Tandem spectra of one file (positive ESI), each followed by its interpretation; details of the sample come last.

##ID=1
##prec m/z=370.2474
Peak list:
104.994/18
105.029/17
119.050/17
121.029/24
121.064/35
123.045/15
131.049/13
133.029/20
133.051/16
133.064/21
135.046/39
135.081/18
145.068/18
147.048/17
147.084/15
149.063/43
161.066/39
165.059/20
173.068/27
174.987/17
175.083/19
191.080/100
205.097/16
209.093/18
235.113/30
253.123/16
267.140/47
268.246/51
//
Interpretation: Low-mass fragments fit 133.051 C6H5N4+. No confident formula. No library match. Retention time: 3.2 min.

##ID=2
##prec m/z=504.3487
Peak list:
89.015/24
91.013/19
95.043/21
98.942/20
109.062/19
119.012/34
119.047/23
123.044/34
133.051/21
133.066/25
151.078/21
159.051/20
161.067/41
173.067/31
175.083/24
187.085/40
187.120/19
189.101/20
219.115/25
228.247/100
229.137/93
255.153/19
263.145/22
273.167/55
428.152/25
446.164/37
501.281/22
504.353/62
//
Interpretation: Low-mass fragments fit 123.044 C7H7O2+. No confident formula. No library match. Retention time: 3.1 min.

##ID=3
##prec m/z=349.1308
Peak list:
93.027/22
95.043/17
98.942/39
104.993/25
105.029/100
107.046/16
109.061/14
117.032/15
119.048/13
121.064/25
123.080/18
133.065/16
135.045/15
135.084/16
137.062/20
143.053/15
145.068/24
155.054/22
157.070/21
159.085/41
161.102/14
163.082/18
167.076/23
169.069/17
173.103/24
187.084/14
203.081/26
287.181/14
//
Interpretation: Low-mass fragments fit 173.103 C6H13N4O2+, 123.080 C8H11O+. No confident formula. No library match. Retention time: 3.1 min.

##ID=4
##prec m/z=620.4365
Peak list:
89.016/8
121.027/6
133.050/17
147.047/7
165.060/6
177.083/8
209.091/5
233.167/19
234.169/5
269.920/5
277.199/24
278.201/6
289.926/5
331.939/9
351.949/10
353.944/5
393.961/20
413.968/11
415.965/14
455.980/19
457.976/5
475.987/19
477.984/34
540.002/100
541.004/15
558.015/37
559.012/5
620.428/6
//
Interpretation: Ion formula probably C32H62NO10+. This spectrum alone may not be enough to confirm it. Some main peaks are unassigned, so the spectrum may be mixed. Retention time: 3.5 min.

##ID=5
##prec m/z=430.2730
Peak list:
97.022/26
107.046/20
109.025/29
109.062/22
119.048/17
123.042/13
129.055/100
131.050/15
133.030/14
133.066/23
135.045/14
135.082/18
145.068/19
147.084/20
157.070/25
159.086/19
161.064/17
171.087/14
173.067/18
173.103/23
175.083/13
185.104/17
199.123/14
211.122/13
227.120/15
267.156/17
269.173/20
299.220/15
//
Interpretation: Low-mass fragments fit 173.103 C6H13N4O2+, 129.055 C6H9O3+. No confident formula. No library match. Retention time: 2.9 min.

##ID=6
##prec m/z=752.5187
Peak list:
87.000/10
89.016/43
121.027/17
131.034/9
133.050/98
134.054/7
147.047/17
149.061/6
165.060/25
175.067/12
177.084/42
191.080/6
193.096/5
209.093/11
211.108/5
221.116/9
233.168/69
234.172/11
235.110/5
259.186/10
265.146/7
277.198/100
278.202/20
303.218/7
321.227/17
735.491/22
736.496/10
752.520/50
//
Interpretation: Precursor loses NH3 to 735.491. Low-mass fragments fit 131.034 C5H7O4+. No confident formula. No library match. Retention time: 3.5 min.

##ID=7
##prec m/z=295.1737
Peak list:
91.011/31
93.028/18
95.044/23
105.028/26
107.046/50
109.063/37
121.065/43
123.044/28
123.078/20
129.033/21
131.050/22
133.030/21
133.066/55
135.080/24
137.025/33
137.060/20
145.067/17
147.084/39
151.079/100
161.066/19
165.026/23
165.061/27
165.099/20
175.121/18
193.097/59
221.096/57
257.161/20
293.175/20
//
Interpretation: Low-mass fragments fit 135.080 C9H11O+, 123.044 C7H7O2+, 121.065 C8H9O+. No confident formula. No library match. Retention time: 3.3 min.

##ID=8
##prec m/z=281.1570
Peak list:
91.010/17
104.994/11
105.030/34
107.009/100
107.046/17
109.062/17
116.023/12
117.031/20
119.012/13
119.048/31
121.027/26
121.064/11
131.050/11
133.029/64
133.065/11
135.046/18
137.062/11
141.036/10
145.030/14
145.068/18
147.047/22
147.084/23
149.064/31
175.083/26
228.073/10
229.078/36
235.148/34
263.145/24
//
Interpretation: Precursor loses H2O to 263.145. No confident formula. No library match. Retention time: 3.1 min.

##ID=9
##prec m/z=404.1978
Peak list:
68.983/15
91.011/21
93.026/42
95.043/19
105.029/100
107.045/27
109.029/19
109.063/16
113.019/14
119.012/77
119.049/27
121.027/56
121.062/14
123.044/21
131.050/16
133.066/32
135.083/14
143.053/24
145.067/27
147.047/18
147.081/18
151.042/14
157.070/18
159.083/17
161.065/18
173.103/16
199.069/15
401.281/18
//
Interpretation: Low-mass fragments fit 123.044 C7H7O2+, 119.049 C8H7O+, 109.029 C6H5O2+. No confident formula. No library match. Retention time: 3.1 min.

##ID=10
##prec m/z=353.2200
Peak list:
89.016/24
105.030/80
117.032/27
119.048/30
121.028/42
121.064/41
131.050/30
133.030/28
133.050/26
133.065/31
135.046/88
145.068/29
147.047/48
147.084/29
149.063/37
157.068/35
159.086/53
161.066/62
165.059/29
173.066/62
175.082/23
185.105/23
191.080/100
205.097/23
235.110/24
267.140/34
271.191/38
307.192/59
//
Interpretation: Low-mass fragments fit 133.050 C5H9O4+, 121.028 C7H5O2+. No confident formula. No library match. Retention time: 3.2 min.

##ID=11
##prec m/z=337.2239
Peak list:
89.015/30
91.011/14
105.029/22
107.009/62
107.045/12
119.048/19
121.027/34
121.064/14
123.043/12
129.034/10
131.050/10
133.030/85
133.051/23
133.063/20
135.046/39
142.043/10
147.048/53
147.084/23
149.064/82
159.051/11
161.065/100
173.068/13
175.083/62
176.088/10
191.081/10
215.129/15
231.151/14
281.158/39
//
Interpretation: Low-mass fragments fit 133.051 C6H5N4+, 121.064 C8H9O+. No confident formula. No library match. Retention time: 3.0 min.

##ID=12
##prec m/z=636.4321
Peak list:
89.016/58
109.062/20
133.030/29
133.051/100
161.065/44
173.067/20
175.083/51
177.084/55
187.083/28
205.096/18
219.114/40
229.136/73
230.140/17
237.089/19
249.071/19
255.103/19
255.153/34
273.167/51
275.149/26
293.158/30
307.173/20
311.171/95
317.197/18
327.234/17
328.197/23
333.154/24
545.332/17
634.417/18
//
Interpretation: Low-mass fragments fit 133.051 C6H5N4+. No confident formula. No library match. Retention time: 3.1 min.

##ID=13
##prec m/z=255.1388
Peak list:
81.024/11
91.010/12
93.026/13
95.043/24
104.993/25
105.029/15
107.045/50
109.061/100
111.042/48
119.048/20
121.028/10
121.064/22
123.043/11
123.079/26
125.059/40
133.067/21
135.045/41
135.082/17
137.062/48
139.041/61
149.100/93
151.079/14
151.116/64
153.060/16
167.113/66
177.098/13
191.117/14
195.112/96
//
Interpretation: Low-mass fragments fit 125.059 C7H9O2+. No confident formula. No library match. Retention time: 3.0 min.

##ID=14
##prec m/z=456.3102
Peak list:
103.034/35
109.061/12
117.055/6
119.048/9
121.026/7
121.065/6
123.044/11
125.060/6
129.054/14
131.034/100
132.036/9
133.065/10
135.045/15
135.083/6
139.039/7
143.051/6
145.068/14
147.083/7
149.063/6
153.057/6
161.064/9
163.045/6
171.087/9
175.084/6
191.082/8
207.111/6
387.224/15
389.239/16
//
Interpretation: Low-mass fragments fit 139.039 C7H7O3+, 129.054 C6H9O3+, 125.060 C7H9O2+, 123.044 C7H7O2+, 121.065 C8H9O+, 117.055 C5H9O3+. No confident formula. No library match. Retention time: 2.9 min.

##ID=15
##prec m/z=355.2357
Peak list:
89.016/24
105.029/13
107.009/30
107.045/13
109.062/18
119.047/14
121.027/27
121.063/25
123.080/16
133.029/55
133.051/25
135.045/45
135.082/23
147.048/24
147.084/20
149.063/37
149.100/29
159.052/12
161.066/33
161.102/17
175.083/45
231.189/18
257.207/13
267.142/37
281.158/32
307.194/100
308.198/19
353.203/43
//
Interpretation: Low-mass fragments fit 133.051 C6H5N4+. No confident formula. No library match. Retention time: 3.1 min.

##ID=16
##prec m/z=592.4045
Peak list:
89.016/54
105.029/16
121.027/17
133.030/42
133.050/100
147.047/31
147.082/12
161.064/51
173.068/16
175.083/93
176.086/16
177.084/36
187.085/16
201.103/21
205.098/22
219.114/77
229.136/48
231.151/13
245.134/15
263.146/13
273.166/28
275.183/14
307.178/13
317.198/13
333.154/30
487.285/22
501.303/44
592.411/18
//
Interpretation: Low-mass fragments fit 133.050 C6H5N4+. No confident formula. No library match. Retention time: 3.1 min.

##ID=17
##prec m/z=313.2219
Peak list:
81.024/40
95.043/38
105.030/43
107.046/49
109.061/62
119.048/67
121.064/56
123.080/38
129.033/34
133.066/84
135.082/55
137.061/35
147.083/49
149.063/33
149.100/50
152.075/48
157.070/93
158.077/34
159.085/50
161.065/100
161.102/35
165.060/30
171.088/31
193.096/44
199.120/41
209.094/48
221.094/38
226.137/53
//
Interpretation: Low-mass fragments fit 171.088 C6H11N4O2+. No confident formula. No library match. Retention time: 3.3 min.

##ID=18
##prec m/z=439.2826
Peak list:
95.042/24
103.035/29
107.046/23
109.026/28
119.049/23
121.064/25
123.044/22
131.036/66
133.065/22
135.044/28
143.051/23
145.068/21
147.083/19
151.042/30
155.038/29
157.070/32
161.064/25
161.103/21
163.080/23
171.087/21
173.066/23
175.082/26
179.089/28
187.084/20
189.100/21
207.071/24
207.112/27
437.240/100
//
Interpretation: Low-mass fragments fit 171.087 C6H11N4O2+, 123.044 C7H7O2+. No confident formula. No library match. Retention time: 2.9 min.

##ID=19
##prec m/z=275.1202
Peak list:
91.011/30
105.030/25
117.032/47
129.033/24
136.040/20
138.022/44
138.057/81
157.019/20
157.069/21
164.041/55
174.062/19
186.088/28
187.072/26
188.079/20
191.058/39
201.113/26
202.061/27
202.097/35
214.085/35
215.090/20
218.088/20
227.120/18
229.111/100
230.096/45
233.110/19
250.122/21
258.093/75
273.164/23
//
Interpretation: Reads as metal adduct ion. (p = 0.53). Retention time: 2.9 min.

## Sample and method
Organism: Pseudo-nitzschia multistriata
Instrument: impact HD
Study design: and exo-metabolomes of different Pseudo-nitzschia multistriata diatom strains were profiled by LC-MS/MS. Cell pellets (endometabolome) and culture medium extracts (exometabolome) from many strains were analysed, together with medium blanks and QC runs.
Preparation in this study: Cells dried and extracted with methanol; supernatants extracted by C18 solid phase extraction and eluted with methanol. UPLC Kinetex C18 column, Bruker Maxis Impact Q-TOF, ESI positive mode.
Material: culture supernatant (exometabolome)
Extract: methanol; C18 solid phase extraction
Project: Pseudo-nitzschia multistriata
